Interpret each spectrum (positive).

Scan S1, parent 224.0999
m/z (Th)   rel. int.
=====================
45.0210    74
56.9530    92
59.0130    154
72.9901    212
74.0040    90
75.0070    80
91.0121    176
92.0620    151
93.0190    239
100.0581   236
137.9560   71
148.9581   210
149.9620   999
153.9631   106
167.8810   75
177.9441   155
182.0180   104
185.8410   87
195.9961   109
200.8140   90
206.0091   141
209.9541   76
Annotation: Unassigned. Retention 59.2 min.

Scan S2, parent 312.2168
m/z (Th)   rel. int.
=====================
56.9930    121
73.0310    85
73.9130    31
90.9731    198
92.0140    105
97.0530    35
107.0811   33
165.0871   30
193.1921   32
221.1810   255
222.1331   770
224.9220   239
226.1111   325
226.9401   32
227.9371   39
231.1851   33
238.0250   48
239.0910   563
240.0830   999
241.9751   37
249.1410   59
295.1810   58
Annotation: Tentative composition C17H30NO4+. This ion alone may not settle the call. Some main peaks are unassigned, so the spectrum may be mixed. Retention 59.2 min.

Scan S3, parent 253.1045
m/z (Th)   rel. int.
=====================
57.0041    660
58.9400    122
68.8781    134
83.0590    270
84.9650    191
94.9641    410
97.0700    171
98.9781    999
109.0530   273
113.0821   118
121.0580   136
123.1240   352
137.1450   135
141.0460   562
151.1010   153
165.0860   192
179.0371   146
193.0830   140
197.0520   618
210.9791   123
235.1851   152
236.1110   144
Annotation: Mass differences fit C2H4O2 to 193.0830. Retention 59.2 min.

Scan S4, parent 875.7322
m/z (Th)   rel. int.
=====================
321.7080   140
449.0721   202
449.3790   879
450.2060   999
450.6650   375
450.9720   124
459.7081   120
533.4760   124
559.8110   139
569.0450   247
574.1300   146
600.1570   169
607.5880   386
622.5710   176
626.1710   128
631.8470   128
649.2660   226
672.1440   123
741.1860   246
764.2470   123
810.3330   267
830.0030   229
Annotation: Tentative composition C52H100NaO8+. This ion alone may not settle the call. Some main peaks are unassigned, so the spectrum may be mixed. Retention 59.2 min.

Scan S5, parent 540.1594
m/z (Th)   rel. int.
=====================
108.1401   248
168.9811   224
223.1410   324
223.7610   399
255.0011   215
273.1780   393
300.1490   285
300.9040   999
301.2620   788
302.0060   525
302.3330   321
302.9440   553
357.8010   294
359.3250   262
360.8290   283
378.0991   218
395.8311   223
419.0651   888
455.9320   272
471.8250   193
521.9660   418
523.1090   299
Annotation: Unknown. Retention 59.2 min.

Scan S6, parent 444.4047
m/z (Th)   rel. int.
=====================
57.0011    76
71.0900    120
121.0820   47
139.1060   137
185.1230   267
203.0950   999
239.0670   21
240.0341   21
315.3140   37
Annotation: Composition C26H54NO4+; not identified further. This scan alone may not settle the call. Retention 59.2 min.

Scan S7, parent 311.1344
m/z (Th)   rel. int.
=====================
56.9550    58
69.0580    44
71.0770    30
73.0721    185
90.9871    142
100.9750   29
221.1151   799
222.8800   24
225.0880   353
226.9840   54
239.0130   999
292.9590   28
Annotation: Reads as siloxane background ion. This scan alone may not settle the call. Retention 59.2 min.

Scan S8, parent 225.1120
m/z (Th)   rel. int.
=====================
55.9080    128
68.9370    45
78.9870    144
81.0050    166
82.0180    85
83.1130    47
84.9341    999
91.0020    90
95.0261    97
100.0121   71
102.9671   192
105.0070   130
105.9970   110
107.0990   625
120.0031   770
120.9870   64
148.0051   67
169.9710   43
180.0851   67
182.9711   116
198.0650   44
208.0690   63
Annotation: Composition C12H17O4+; not identified further. This scan alone may not settle the call. Some main peaks are unassigned, so the spectrum may be mixed. Retention 59.2 min.

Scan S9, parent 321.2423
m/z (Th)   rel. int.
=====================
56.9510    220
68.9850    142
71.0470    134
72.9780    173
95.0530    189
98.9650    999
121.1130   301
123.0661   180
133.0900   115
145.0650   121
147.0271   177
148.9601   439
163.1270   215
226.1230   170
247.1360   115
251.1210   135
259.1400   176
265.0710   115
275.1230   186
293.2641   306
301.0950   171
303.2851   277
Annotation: Tentative composition C20H33O3+. Some main peaks are unassigned, so the spectrum may be mixed. Retention 59.2 min.

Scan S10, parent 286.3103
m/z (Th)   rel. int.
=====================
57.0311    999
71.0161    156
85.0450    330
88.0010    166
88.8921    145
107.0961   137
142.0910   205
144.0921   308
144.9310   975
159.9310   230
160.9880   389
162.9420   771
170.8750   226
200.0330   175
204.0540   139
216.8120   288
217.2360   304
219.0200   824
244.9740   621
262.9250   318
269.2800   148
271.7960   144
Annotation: Tentative composition C18H40NO+. Some main peaks are unassigned, so the spectrum may be mixed. Retention 59.2 min.

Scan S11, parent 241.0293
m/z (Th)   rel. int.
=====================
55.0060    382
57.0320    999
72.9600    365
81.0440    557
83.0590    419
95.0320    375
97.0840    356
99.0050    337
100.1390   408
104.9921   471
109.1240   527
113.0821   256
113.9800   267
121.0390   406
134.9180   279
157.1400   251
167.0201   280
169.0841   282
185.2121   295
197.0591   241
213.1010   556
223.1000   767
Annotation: Unknown. Retention 59.2 min.

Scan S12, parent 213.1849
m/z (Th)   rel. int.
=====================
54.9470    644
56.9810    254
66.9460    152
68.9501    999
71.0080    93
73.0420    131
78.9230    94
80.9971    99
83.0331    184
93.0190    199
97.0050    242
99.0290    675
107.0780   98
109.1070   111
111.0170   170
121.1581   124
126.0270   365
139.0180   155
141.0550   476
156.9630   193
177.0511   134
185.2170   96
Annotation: Tentative composition C13H25O2+. Some main peaks are unassigned, so the spectrum may be mixed. Retention 59.2 min.

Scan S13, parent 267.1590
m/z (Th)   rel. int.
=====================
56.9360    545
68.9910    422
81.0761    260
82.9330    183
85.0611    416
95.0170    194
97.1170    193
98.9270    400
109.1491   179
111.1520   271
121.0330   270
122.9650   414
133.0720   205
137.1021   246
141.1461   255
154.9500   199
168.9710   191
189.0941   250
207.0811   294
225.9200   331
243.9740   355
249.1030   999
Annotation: Tentative composition C15H23O4+. Some main peaks are unassigned, so the spectrum may be mixed. Retention 59.2 min.

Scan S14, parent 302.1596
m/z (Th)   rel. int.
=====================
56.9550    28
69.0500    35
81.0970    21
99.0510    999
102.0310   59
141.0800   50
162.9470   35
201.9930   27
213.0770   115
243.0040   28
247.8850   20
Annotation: Composition C14H24NO6+; not identified further. This scan alone may not settle the call. Some main peaks are unassigned, so the spectrum may be mixed. Retention 59.2 min.

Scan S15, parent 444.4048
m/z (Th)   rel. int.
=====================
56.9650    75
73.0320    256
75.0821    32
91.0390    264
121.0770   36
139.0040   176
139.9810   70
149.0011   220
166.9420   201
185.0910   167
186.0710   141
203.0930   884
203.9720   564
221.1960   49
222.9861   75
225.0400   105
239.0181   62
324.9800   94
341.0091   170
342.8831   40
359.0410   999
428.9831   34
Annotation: Tentative composition C26H54NO4+. Some main peaks are unassigned, so the spectrum may be mixed. Retention 59.2 min.

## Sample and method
Source: Homo sapiens
Acquired on: Orbitrap Eclipse
Study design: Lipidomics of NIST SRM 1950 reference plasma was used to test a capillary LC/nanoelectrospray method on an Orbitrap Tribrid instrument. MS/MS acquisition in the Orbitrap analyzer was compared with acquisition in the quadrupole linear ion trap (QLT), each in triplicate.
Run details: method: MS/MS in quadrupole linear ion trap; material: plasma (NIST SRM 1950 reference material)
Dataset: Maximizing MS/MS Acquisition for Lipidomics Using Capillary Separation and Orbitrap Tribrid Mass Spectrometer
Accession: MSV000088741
